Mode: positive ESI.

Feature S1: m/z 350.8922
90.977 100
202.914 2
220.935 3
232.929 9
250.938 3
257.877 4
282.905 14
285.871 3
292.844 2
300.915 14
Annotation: Reads as inorganic or metal-containing ion. Confidence 0.80. Observed at 12.9 min.

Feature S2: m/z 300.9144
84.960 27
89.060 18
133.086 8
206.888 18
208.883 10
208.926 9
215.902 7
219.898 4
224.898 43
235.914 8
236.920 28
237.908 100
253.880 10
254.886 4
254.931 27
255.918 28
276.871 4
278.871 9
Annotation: Reads as inorganic or metal-containing ion. Confidence 0.80. Observed at 12.9 min.

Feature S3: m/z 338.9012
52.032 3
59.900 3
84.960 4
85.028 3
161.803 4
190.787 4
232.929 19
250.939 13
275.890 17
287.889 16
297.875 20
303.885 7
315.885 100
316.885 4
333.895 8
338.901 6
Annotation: Reads as inorganic or metal-containing ion. Confidence 0.80. Observed at 13.0 min.

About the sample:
Acquired on: Q Exactive
Study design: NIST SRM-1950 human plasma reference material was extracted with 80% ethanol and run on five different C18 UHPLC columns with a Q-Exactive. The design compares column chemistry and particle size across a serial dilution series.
Run type: blank
Method: Luna 1.6 um C18 PS
Dataset: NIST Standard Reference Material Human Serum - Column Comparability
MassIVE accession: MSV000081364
